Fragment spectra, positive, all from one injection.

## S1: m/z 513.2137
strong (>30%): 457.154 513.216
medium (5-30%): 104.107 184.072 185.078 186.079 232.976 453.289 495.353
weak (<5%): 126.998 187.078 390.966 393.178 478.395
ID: Losses from the precursor: C4H8 to 457.154. Low-mass fragments fit 104.107 C5H14NO+. Eluted at 2.0 min.

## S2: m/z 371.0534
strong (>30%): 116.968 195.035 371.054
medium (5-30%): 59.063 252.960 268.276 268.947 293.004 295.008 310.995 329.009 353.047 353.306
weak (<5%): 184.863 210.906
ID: Reads as metal adduct ion. Eluted at 2.1 min.

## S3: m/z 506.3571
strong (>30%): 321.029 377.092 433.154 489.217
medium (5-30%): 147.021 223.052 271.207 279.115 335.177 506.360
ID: Ion formula probably C26H53NO6P+. Much of the strong signal is not assigned to this ion. Eluted at 2.1 min.

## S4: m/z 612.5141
strong (>30%): 559.469 577.482 [C36H65O5+ (loss of H2O + NH3)] 595.493 [C36H67O6+ (loss of NH3)]
medium (5-30%): 375.362 [C26H47O+] 391.358 [C26H47O2+] 405.375 [C27H49O2+] 435.346 612.513
weak (<5%): 185.119
ID: C36H70NO6+; most likely C36H66O6 as [M+NH4]+. No structure assigned. Eluted at 2.1 min.

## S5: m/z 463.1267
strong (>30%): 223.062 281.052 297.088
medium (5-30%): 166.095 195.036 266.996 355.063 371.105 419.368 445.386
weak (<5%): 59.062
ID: Reads as siloxane background ion. A better scan would help confirm this. Eluted at 2.2 min.

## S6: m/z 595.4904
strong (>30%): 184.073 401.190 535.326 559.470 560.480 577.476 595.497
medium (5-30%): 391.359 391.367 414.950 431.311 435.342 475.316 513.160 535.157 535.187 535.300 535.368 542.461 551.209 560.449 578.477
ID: Losses from the precursor: 2 H2O to 559.470. Eluted at 2.2 min.

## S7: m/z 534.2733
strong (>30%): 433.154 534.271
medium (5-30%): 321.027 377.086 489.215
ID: Ranked ion formulas (unconfirmed): C29H41KN3O4+ (72% of fragment height). The first would be C29H41N3O4 as [M+K]+. Assuming C29H41KN3O4+: main product ions: 489.215 C27H34KN2O4+, 433.154 C23H26KN2O4+, 321.027 C15H10KN2O4+. Eluted at 2.2 min.

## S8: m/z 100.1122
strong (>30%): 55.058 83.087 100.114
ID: Ion formula C6H14N+; adduct and structure open. Eluted at 2.2 min.

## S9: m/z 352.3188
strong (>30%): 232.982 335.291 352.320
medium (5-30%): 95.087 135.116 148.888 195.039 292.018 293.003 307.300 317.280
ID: Ion formula probably C22H42NO2+. A better scan would help confirm this. Eluted at 2.2 min.

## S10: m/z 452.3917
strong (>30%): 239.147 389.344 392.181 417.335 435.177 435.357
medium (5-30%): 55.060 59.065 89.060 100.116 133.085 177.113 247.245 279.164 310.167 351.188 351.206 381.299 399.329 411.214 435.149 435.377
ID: Ion formula probably C24H54NO6+. Much of the strong signal is not assigned to this ion. Eluted at 2.2 min.

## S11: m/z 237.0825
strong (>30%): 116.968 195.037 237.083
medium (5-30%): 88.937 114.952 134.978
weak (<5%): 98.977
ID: Reads as calcium adduct ion (CaC8H21O3S+). Eluted at 2.3 min.

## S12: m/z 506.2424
strong (>30%): 321.029 [C11H15O7P2+ (loss of C12H27N)] 377.090 [C15H23O7P2+ (loss of C8H19N)] 433.153 [C19H31O7P2+ (loss of C4H11N)] 489.213
medium (5-30%): 147.020 [C5H8O3P+] 506.242 [precursor]
ID: C23H42NO7P2+; most likely C23H38O7P2 as [M+NH4]+. No structure assigned. Eluted at 2.3 min.
Ranked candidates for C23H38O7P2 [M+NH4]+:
  CC(C)(C)c1cc(C(C)(C)C)c(OP2OCC3(CO2)COP(=O)(O)OC3)c(C(C)(C)C)c1 (in silico), p=18%
  other, p=82%

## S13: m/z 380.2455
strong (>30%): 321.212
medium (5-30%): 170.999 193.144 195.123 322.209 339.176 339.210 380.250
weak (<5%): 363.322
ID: Ranked ion formulas (unconfirmed): C18H38NO5S+ (62% of fragment height). Eluted at 2.6 min.

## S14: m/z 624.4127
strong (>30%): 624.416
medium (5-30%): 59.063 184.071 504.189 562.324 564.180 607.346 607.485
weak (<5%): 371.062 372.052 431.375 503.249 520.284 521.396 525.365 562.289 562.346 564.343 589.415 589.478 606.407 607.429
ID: Losses from the precursor: H2O to 606.407. Eluted at 2.6 min.

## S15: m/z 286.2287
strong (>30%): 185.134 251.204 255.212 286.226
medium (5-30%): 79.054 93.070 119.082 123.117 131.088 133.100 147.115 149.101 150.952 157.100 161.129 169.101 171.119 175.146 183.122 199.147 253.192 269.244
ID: Low-mass fragments fit 169.101 C13H13+, 123.117 C9H15+, 93.070 C7H9+, 79.054 C6H7+. Eluted at 2.7 min.

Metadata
Source: Homo sapiens
Treatment: electroconvulsive therapy
Method: QTOF positive mode
Time: about 3 weeks, before tenth ECT
Material: blood plasma
Clinical group: treatment-resistant depression
Dataset: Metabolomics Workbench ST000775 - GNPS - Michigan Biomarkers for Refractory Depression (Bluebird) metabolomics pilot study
